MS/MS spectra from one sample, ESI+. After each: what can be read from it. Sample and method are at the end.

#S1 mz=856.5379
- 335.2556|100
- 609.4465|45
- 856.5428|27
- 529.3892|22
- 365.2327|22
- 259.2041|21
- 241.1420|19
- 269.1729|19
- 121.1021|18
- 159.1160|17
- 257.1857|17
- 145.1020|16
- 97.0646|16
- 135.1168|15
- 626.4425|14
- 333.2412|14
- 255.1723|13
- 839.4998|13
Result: Fragments with one fitting formula: 159.1160 C12H15+, 97.0646 C6H9O+. No confident formula. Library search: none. RT = 632 s

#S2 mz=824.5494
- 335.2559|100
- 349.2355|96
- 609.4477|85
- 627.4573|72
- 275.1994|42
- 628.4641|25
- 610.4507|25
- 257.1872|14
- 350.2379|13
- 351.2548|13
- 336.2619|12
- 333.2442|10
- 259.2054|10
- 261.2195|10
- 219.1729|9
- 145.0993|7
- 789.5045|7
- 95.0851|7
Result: Fragments with one fitting formula: 145.0993 C11H13+, 95.0851 C7H11+. No confident formula. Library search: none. RT = 632 s

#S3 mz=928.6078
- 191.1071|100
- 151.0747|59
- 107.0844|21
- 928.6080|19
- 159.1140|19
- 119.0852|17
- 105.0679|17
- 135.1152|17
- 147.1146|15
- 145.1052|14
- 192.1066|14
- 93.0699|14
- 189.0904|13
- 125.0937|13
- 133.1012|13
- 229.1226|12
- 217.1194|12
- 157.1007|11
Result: Fragments with one fitting formula: 157.1007 C12H13+, 119.0852 C9H11+, 107.0844 C8H11+, 93.0699 C7H9+. No confident formula. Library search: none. RT = 633 s

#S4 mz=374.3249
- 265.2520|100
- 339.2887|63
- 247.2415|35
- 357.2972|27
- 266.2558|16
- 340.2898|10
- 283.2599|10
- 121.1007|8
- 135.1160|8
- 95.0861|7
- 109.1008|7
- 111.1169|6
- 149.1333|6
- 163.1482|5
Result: Losses from the precursor: NH3 to 357.2972. Fragments with one fitting formula: 109.1008 C8H13+. No confident formula. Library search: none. RT = 636 s

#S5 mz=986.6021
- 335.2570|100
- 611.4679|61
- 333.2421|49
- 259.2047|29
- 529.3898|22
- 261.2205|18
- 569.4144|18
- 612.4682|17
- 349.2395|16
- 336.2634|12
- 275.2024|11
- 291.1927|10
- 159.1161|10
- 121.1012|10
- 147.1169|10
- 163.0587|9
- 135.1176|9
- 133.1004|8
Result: Fragments with one fitting formula: 159.1161 C12H15+. No confident formula. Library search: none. RT = 636 s

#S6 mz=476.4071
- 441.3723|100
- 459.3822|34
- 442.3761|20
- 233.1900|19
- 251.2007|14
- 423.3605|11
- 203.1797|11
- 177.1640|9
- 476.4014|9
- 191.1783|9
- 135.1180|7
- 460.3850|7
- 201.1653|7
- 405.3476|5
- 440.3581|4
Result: Tentative composition C30H54NO3+. A better scan would help confirm this. RT = 637 s

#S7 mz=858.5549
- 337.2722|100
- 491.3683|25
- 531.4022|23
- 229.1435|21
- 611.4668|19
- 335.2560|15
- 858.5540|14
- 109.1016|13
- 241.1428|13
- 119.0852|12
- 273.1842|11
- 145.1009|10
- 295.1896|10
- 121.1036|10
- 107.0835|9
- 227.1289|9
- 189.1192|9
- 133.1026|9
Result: Fragments with one fitting formula: 145.1009 C11H13+, 119.0852 C9H11+. No confident formula. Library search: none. RT = 638 s

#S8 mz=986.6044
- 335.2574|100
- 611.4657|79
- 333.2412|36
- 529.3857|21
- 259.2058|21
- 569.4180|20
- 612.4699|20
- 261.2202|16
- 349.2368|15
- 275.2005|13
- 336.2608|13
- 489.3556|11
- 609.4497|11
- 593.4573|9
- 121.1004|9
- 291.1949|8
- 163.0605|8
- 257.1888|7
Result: No confident formula. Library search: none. RT = 641 s

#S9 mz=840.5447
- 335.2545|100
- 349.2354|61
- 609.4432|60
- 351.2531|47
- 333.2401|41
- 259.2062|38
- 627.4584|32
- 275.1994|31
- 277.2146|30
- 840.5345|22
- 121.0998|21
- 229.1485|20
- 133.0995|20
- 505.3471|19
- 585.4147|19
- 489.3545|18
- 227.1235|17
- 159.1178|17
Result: No confident formula. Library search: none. RT = 641 s

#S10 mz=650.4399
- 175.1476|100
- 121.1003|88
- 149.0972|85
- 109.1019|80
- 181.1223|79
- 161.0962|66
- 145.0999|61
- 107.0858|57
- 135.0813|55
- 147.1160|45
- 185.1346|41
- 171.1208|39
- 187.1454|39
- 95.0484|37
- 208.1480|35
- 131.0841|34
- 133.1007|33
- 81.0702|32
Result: Tentative composition C40H60NO6+. RT = 642 s

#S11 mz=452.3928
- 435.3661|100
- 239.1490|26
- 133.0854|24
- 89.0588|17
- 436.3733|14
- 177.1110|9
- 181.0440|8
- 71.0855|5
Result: [M+NH4]+ of C24H50O6; a weak lead is CCCCCCCCCCCCCCOCCOCCOCCOCCOCCO or something close to it. Class: Organooxygen compounds. RT = 646 s.
Possible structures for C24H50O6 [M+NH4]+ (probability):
CCCCCCCCCCCCCCOCCOCCOCCOCCOCCO 64%
not listed 36%

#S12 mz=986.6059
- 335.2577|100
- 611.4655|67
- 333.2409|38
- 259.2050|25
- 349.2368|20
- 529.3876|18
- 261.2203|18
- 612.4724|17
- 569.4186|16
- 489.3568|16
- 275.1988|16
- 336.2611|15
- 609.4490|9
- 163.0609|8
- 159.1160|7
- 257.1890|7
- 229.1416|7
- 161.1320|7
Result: Fragments with one fitting formula: 159.1160 C12H15+. No confident formula. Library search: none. RT = 646 s

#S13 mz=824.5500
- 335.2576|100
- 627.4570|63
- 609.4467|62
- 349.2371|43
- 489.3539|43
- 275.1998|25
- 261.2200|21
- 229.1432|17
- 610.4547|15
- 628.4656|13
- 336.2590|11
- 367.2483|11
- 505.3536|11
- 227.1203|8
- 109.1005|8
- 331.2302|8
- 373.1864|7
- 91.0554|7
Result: Fragments with one fitting formula: 109.1005 C8H13+. No confident formula. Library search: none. RT = 647 s

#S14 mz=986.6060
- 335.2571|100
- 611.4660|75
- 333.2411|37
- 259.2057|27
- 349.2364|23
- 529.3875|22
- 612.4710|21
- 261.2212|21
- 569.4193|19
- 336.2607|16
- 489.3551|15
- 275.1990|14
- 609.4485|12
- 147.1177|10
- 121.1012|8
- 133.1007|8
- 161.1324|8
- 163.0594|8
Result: No confident formula. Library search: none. RT = 647 s

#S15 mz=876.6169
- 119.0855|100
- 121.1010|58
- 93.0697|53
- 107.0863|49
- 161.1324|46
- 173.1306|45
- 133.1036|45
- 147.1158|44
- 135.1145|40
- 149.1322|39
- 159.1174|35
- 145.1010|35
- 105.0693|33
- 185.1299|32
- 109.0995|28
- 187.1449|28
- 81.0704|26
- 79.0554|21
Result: Fragments with one fitting formula: 173.1306 C13H17+, 119.0855 C9H11+, 109.0995 C8H13+, 105.0693 C8H9+, 93.0697 C7H9+. No confident formula. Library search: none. RT = 648 s

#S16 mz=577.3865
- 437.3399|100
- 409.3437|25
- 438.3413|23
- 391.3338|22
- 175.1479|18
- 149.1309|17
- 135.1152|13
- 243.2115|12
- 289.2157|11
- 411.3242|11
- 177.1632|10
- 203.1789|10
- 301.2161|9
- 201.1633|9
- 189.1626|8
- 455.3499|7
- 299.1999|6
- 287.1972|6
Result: Tentative composition C37H53O5+. RT = 649 s

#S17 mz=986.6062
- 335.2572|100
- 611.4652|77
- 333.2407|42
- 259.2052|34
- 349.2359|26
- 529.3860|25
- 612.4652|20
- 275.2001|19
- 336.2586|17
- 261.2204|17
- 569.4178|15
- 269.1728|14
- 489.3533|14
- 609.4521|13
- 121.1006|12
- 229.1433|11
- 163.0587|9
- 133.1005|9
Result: No confident formula. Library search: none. RT = 650 s

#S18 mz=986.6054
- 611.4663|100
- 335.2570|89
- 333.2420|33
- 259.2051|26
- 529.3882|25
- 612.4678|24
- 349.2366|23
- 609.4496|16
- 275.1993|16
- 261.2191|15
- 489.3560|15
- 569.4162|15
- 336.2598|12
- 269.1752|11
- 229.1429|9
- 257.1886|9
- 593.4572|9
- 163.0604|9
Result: No confident formula. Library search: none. RT = 650 s

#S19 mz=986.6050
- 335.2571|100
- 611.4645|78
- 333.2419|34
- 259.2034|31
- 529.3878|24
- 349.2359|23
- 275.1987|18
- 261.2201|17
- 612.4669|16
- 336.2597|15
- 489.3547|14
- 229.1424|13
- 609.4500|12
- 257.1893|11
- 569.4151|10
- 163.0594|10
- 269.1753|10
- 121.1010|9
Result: No confident formula. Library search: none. RT = 651 s

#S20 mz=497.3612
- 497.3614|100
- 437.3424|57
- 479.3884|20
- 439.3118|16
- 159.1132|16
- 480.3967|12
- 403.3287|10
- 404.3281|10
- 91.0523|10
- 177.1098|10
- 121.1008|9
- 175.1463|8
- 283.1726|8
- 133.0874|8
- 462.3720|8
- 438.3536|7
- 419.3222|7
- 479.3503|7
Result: Losses from the precursor: H2O to 479.3503. Tentative composition C32H49O4+. RT = 651 s

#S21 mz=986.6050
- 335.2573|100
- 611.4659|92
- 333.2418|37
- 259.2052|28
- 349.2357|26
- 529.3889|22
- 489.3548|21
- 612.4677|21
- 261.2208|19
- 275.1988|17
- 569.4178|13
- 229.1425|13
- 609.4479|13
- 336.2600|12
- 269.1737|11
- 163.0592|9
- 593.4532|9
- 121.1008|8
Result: No confident formula. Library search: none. RT = 651 s

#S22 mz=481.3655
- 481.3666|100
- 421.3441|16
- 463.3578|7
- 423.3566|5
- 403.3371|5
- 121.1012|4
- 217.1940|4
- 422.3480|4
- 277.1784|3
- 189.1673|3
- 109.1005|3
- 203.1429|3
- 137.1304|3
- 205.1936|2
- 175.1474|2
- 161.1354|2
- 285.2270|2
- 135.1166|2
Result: Losses from the precursor: C2H4O2 to 421.3441. Ion formula C32H49O3+; adduct and structure open. A better scan would help confirm this. RT = 652 s

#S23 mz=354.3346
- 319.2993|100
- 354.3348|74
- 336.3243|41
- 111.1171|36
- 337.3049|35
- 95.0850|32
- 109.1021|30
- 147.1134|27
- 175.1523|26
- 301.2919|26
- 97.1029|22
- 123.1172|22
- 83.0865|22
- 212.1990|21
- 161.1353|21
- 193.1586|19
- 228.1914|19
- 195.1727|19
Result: Tentative composition C22H44NO2+. RT = 652 s

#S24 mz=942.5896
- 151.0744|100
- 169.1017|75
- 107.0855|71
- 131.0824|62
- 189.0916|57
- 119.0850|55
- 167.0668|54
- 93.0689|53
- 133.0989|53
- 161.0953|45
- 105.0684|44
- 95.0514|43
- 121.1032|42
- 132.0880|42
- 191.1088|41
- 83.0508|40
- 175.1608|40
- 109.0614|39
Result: Tentative composition C53H84NO13+. RT = 653 s

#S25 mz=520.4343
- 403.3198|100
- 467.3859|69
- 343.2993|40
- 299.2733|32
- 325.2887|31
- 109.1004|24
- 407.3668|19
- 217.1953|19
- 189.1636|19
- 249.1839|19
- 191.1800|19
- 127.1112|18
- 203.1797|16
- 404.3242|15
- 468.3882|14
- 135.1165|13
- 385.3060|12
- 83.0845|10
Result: Likely formula C32H54O4 ([M+NH4]+, ion C32H58NO4+). RT = 654 s

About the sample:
Organism: Euphorbia lagascae
MS platform: maXis
Method: LC-MS/MS reverse phase C18, ESI positive, qTOF maXis II
Extract: ethyl acetate then acetonitrile
Setting: botanical garden greenhouse
Material: whole plant, pooled specimens
Data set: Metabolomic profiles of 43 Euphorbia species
Keywords: Euphorbia, LC-MS
Repository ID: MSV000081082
